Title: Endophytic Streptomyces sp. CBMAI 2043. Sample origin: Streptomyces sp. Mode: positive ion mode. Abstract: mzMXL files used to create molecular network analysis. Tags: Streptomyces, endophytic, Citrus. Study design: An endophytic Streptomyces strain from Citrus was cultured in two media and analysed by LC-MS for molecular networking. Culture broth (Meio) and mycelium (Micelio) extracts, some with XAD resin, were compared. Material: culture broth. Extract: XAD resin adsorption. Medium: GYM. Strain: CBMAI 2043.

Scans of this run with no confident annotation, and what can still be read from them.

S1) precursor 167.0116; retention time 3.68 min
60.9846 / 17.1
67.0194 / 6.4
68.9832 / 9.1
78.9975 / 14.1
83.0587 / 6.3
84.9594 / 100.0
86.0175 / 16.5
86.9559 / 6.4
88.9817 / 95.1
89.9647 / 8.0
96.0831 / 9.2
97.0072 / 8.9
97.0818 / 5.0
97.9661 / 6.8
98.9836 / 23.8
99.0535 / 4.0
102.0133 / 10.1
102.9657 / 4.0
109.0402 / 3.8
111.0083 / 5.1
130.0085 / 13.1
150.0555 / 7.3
Reads as inorganic or metal-containing ion.

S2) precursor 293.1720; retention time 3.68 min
55.0542 / 11.2 C4H7+
57.0696 / 67.0 C4H9+
84.9587 / 6.4
93.0694 / 5.1 C7H9+
95.0861 / 8.0 C7H11+ (C10H14O4 lost)
111.0450 / 30.3 C6H7O2+ (C11H18O2 lost)
125.0240 / 5.1 C6H5O3+ (C11H20O lost)
125.0590 / 12.4 C7H9O2+ (C10H16O2 lost)
135.1186 / 5.4
153.0549 / 34.7 C8H9O3+ (C9H16O lost)
163.0386 / 11.3 C9H7O3+ (C8H18O lost)
181.0501 / 42.3 C9H9O4+ (C8H16 lost)
182.0540 / 9.1
191.1058 / 22.6 C12H15O2+ (C5H10O2 lost)
195.1012 / 15.5 C11H15O3+ (C6H10O lost)
197.1926 / 5.2
209.1180 / 45.6 C12H17O3+ (C5H8O lost)
210.1216 / 15.1
219.1032 / 9.2
221.1186 / 5.9
237.1124 / 45.1 C13H17O4+ (C4H8 lost)
293.1748 / 100.0 C17H25O4+ precursor
The ion is C17H25O4+. A better scan would help confirm this.

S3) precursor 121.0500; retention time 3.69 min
54.0394 / 0.9
56.9642 / 9.2
67.0289 / 12.0 C3H3N2+ (C2H2N2 lost)
69.0447 / 2.7
77.0388 / 0.8
78.0333 / 2.6
79.0173 / 3.6 C3HN3+•
80.0492 / 13.0
81.0494 / 3.0
82.0187 / 1.5
82.0656 / 0.7
84.0439 / 1.0
93.0577 / 1.5
94.0397 / 32.9 C4H4N3+ (HCN lost)
95.0424 / 2.9
96.0460 / 0.6
105.0698 / 0.7
106.0286 / 1.4
108.0671 / 1.3
121.0513 / 100.0 C5H5N4+ precursor
[M+H]+ of C5H4N4; best candidate, uncertain: Purine, c1ncc2nc[nH]c2n1.
Chance of each structure for C5H4N4 [M+H]+: Purine, c1ncc2nc[nH]c2n1 (0.68); 2,4,7,8-tetrazabicyclo[4.2.1]nona-1(8),2,4,6(9)-tetraene, C1=NC=Nc2cc1[nH]n2 (0.03); other (0.29)

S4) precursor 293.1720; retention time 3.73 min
57.0696 / 66.7 C4H9+
67.0559 / 8.3
81.0698 / 9.9 C6H9+
83.0486 / 10.5 C5H7O+
100.0748 / 17.9
111.0443 / 21.1 C6H7O2+ (C11H18O2 lost)
125.0234 / 7.0 C6H5O3+ (C11H20O lost)
125.0591 / 17.9 C7H9O2+ (C10H16O2 lost)
135.0428 / 8.3
137.0945 / 7.7
152.0557 / 10.1
153.0552 / 28.1 C8H9O3+ (C9H16O lost)
181.0496 / 62.2 C9H9O4+ (C8H16 lost)
191.1057 / 17.5 C12H15O2+ (C5H10O2 lost)
195.1015 / 14.4 C11H15O3+ (C6H10O lost)
209.1183 / 48.6 C12H17O3+ (C5H8O lost)
210.1219 / 10.4
214.9174 / 8.5
219.1003 / 9.4
237.1126 / 53.4 C13H17O4+ (C4H8 lost)
277.1161 / 7.1
293.1746 / 100.0 C17H25O4+ precursor
The ion is C17H25O4+. A better scan would help confirm this.

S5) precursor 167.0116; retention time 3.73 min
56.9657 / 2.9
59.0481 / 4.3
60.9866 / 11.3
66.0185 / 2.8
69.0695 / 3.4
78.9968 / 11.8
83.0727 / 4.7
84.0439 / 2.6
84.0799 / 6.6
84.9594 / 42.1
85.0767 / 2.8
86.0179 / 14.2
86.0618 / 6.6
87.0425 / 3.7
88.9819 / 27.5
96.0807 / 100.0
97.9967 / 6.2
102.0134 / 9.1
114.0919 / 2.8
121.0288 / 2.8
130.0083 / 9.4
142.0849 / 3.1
Reads as inorganic or metal-containing ion. A better scan would help confirm this.

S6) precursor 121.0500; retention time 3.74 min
49.9999 / 0.7
52.0188 / 2.0 C3H2N+ (C2H3N3 lost)
55.0540 / 1.5
56.9646 / 16.9
60.9564 / 1.3
67.0286 / 7.2 C3H3N2+ (C2H2N2 lost)
69.0695 / 0.7
78.0414 / 0.7
79.0531 / 2.0
80.0492 / 8.6
93.0577 / 1.2
94.0402 / 26.9 C4H4N3+ (HCN lost)
94.0641 / 1.0
95.0391 / 1.0
96.0457 / 1.5
96.0795 / 2.1
103.0538 / 1.6
106.0647 / 1.2
121.0510 / 100.0 C5H5N4+ precursor
[M+H]+ of C5H4N4; best candidate, uncertain: Purine, c1ncc2nc[nH]c2n1. A better scan would help confirm this.
Chance of each structure for C5H4N4 [M+H]+: Purine, c1ncc2nc[nH]c2n1 (0.67); other (0.33)

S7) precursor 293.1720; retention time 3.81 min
57.0699 / 48.1 C4H9+
69.0700 / 9.1 C5H9+
83.0860 / 9.4 C6H11+
100.0753 / 50.2
111.0444 / 21.1 C6H7O2+ (C11H18O2 lost)
121.1018 / 10.8 C9H13+ (C8H12O4 lost)
125.0595 / 8.9 C7H9O2+ (C10H16O2 lost)
153.0538 / 28.2 C8H9O3+ (C9H16O lost)
163.0398 / 11.1 C9H7O3+ (C8H18O lost)
163.1124 / 8.4 C11H15O+ (C6H10O3 lost)
181.0491 / 56.6 C9H9O4+ (C8H16 lost)
181.1223 / 7.8 C11H17O2+ (C6H8O2 lost)
182.0539 / 7.2
189.9310 / 6.4
191.1071 / 19.8 C12H15O2+ (C5H10O2 lost)
195.1016 / 11.9 C11H15O3+ (C6H10O lost)
209.1173 / 59.9 C12H17O3+ (C5H8O lost)
210.1217 / 14.4
219.1028 / 16.7 C13H15O3+ (C4H10O lost)
237.1121 / 65.2 C13H17O4+ (C4H8 lost)
238.1141 / 9.4
293.1750 / 100.0 C17H25O4+ precursor
The ion is C17H25O4+. A better scan would help confirm this.

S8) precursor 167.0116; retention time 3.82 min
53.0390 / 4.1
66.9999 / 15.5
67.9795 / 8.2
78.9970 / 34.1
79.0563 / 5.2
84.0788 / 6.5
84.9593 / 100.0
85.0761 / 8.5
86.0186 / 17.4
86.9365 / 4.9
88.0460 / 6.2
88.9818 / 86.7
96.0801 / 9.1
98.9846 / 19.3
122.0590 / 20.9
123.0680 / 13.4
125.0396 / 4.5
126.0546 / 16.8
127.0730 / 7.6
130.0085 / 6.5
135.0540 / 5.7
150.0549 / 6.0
Reads as inorganic or metal-containing ion.

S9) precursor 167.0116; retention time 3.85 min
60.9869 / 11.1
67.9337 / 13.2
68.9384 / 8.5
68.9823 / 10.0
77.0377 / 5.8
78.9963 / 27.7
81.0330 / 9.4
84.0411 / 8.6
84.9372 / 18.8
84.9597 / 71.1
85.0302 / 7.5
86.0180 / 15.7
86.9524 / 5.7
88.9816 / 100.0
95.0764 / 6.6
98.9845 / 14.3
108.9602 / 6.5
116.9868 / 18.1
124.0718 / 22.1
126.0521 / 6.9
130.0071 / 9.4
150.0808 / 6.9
Reads as inorganic or metal-containing ion.

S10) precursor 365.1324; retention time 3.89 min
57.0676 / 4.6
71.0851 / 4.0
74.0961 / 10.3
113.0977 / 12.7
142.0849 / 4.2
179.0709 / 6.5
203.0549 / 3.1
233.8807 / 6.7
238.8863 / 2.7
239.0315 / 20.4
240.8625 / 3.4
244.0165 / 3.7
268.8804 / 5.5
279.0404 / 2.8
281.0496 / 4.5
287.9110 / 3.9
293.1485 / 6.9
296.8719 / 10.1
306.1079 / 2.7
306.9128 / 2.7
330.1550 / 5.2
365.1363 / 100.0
Low-mass fragments fit 74.0961 C4H12N+, 71.0851 C5H11+. No formula scored well. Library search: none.

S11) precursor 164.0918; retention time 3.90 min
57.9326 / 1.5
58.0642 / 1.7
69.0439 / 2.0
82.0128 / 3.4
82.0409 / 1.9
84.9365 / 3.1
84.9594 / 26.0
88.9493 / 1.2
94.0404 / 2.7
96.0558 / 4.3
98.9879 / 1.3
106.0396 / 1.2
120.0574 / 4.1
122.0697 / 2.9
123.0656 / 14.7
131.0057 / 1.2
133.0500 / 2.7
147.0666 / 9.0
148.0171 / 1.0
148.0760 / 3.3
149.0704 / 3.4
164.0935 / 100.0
The ion is C7H10N5+.

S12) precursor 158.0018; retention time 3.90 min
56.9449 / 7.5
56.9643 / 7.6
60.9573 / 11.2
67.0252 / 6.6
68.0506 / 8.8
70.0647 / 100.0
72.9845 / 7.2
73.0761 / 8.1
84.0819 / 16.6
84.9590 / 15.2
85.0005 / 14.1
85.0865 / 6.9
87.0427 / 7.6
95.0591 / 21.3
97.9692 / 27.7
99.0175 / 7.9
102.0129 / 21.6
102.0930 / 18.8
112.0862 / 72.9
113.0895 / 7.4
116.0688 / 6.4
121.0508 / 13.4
No formula scored well. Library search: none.

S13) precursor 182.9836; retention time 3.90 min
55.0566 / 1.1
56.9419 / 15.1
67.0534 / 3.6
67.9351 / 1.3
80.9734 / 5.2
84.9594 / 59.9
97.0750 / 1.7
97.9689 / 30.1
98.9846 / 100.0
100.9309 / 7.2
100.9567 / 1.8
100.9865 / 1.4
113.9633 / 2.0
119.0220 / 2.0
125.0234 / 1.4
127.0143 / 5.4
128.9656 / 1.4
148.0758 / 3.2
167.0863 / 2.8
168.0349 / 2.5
Reads as inorganic or metal-containing ion.

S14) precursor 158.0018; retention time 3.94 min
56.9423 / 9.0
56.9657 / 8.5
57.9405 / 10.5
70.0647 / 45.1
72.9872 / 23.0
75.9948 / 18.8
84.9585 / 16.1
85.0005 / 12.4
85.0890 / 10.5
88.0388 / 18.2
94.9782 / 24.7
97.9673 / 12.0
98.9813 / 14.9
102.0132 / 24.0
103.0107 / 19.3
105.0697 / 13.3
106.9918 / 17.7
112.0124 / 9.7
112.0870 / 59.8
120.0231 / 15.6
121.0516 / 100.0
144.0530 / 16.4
No formula scored well. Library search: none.

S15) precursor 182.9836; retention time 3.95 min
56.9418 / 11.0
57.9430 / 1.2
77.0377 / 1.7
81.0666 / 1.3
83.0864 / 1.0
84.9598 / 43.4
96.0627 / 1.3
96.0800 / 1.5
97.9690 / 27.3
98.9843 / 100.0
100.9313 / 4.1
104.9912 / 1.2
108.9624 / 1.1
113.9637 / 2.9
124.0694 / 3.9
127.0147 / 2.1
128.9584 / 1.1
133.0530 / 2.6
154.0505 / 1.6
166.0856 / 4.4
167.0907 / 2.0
Reads as inorganic or metal-containing ion.

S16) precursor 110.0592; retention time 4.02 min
52.0175 / 2.5 C3H2N+ (C3H6O lost)
53.0390 / 6.3 C4H5+ (C2H3NO lost)
55.0542 / 7.4 C4H7+ (C2HNO lost)
56.0566 / 3.8
66.0327 / 4.2
67.0416 / 18.7
68.0451 / 3.7
70.0647 / 5.5
76.0186 / 1.9
77.9993 / 3.9
80.0494 / 13.9 C5H6N+ (CH2O lost)
81.0519 / 3.4
82.0649 / 19.5 C5H8N+ (CO lost)
82.9950 / 3.2
83.0364 / 4.8
83.0683 / 3.6
84.0566 / 4.0
92.0496 / 7.6 C6H6N+ (H2O lost)
94.0303 / 2.9
96.0084 / 3.9
96.0323 / 3.9
110.0602 / 100.0 C6H8NO+ precursor
Ion C6H8NO+, likely [M+H]+ of C6H7NO; structure open.
Chance of each structure for C6H7NO [M+H]+: 6-Methyl-3-hydroxypyridine, Cc1ccc(O)cn1 (0.14); 3-Hydroxy-2-methylpyridine, Cc1ncccc1O (0.08); Cn1cccc1C=O (0.04); other (0.74)

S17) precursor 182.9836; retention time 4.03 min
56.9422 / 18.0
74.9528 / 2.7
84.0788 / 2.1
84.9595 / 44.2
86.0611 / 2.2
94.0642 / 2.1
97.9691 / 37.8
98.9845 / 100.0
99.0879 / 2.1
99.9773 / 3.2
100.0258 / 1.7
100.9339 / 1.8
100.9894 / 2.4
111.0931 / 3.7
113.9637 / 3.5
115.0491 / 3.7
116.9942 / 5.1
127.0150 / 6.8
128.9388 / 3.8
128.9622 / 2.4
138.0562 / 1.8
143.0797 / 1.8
Reads as inorganic or metal-containing ion.

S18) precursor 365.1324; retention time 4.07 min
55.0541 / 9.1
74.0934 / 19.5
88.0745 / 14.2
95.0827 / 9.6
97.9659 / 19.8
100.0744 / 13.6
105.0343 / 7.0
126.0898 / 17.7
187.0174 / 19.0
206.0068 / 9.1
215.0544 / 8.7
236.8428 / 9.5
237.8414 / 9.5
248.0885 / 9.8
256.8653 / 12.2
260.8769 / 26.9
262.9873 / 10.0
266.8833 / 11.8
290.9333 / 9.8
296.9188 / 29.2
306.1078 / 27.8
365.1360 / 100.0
Low-mass fragments fit 55.0541 C4H7+. No formula scored well. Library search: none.

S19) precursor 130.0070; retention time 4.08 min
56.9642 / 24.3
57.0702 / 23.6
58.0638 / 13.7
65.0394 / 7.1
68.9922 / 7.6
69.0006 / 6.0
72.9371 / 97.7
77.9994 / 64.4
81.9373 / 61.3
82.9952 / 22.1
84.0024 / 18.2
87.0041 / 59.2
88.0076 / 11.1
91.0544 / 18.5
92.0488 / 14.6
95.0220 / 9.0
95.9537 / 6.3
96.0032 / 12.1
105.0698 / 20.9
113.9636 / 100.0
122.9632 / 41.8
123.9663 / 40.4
Reads as iron adduct ion (FeC4H10O+).

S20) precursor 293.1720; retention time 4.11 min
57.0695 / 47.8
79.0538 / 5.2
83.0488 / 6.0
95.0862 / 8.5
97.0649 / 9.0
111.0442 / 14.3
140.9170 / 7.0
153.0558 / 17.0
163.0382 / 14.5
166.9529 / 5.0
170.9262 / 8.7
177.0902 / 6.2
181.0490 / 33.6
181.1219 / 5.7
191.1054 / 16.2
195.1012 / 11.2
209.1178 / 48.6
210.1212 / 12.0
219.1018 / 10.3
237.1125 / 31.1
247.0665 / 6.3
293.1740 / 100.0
Neutral losses: C4H8 to 237.1125. Ranked ion formulas (unconfirmed): C17H25O4+, score 0.58. If right, neutral C17H24O4, [M+H]+. Assuming C17H25O4+: main product ions: 237.1125 C13H17O4+, 219.1018 C13H15O3+, 209.1178 C12H17O3+, 195.1012 C11H15O3+, 181.1219 C11H17O2+, 181.0490 C9H9O4+, 177.0902 C11H13O2+, 163.0382 C9H7O3+, 111.0442 C6H7O2+, 97.0649 C6H9O+, 95.0862 C7H11+, 83.0488 C5H7O+, 79.0538 C6H7+, 57.0695 C4H9+. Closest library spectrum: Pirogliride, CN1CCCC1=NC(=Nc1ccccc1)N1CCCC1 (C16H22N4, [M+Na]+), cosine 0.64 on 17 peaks; too weak to name it.

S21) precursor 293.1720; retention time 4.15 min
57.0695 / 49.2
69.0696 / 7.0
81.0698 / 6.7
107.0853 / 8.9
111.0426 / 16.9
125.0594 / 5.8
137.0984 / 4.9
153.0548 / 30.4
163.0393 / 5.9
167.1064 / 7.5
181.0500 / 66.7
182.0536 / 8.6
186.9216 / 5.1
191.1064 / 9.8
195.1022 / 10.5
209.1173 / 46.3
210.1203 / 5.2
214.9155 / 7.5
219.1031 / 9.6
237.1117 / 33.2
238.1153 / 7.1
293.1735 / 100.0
Neutral losses: C4H8 to 237.1117. Ranked ion formulas (unconfirmed): C17H25O4+, score 0.66. If right, neutral C17H24O4, [M+H]+. Assuming C17H25O4+: assigned ions: 237.1117 C13H17O4+, 209.1173 C12H17O3+, 195.1022 C11H15O3+, 191.1064 C12H15O2+, 181.0500 C9H9O4+, 167.1064 C10H15O2+, 163.0393 C9H7O3+, 153.0548 C8H9O3+, 125.0594 C7H9O2+, 107.0853 C8H11+, 81.0698 C6H9+, 69.0696 C5H9+, 57.0695 C4H9+. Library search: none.

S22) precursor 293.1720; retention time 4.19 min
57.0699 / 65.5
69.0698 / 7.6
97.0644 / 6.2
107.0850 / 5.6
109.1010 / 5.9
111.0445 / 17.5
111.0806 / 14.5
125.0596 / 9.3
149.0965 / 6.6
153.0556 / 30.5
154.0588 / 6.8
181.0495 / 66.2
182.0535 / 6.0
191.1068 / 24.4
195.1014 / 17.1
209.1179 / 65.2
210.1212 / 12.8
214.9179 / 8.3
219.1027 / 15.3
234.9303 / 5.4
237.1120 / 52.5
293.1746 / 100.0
Neutral losses: C4H8 to 237.1120. Ranked ion formulas (unconfirmed): C17H25O4+, score 0.66. If right, neutral C17H24O4, [M+H]+. Assuming C17H25O4+: fragment formulas: 237.1120 C13H17O4+, 219.1027 C13H15O3+, 209.1179 C12H17O3+, 195.1014 C11H15O3+, 191.1068 C12H15O2+, 181.0495 C9H9O4+, 153.0556 C8H9O3+, 149.0965 C10H13O+, 125.0596 C7H9O2+, 111.0806 C7H11O+, 111.0445 C6H7O2+, 109.1010 C8H13+, 107.0850 C8H11+, 97.0644 C6H9O+, 69.0698 C5H9+, 57.0699 C4H9+. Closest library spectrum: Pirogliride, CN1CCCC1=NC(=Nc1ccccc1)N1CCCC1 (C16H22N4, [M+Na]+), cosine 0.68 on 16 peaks; too weak to name it.
